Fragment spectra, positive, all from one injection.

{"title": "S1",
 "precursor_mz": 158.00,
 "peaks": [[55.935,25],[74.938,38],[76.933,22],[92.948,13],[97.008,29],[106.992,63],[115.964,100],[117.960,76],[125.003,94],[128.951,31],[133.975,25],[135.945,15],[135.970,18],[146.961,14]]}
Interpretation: Likely inorganic or metal-containing ion. A better scan would help confirm this. Confidence 0.78. RT 5.4 min.

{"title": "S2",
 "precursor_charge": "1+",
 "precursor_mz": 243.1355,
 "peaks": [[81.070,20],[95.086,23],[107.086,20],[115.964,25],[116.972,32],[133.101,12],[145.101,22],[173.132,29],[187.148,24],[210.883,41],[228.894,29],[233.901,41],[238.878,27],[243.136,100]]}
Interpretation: By mass alone: 173.132 C13H17+, 145.101 C11H13+, 107.086 C8H11+, 95.086 C7H11+, 81.070 C6H9+. No formula scored well. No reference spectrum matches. RT 5.4 min.

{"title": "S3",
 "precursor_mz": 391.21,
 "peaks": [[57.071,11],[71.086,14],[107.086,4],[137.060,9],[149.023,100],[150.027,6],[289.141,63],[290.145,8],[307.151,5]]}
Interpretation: By mass alone: 71.086 C5H11+, 57.071 C4H9+. No formula scored well. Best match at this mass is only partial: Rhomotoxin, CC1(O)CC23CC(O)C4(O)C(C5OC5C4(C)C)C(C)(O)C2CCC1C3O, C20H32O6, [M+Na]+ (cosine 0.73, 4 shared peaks). RT 5.4 min.

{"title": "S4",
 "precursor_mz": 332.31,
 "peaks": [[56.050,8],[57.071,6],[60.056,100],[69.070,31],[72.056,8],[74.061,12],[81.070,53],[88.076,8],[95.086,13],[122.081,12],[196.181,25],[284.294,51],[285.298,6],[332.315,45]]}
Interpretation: By mass alone: 122.081 C4H12NO3+, 95.086 C7H11+, 88.076 C4H10NO+, 81.070 C6H9+, 74.061 C3H8NO+, 69.070 C5H9+, 57.071 C4H9+, 56.050 C3H6N+. No formula scored well. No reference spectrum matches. RT 5.5 min.

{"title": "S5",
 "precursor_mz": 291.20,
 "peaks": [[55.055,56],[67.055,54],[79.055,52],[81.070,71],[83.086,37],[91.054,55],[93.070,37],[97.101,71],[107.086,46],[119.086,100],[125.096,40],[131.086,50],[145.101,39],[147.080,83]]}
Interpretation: By mass alone: 97.101 C7H13+, 91.054 C7H7+, 83.086 C6H11+, 81.070 C6H9+, 79.055 C6H7+, 67.055 C5H7+, 55.055 C4H7+. Commonly read as 91.054 (benzyl or tropylium), though other structures fit. No formula scored well. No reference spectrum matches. RT 5.5 min.

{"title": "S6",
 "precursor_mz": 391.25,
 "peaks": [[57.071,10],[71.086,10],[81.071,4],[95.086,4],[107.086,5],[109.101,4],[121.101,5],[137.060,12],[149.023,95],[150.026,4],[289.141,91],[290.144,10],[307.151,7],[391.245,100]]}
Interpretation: By mass alone: 107.086 C8H11+, 71.086 C5H11+, 57.071 C4H9+. No formula scored well. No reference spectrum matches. RT 5.5 min.

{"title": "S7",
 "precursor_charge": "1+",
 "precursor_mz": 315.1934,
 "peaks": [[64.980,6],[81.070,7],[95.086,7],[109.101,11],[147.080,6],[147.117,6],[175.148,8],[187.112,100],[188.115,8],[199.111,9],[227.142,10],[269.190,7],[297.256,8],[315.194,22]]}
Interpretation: By mass alone: 109.101 C8H13+, 95.086 C7H11+, 81.070 C6H9+. No formula scored well. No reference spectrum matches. RT 5.5 min.

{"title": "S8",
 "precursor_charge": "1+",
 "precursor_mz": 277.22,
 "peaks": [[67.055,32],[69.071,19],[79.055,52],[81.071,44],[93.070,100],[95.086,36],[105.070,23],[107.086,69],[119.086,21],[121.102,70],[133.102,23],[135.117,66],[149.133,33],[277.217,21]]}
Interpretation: By mass alone: 69.071 C5H9+, 67.055 C5H7+. No formula scored well. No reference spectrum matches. RT 5.5 min.

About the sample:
Sample origin: Euphorbiaceae
MS platform: Q-Exactive Plus
Preparation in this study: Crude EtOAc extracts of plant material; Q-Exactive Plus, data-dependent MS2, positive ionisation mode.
Material: plant crude extract
Extract: ethyl acetate
Setting: New Caledonia
Method: Q-Exactive Plus, ddMS2, positive mode
Project: New Caledonian Euphorbiaceae part1
Keywords: euphorbiaceae, new-caledonia
Repository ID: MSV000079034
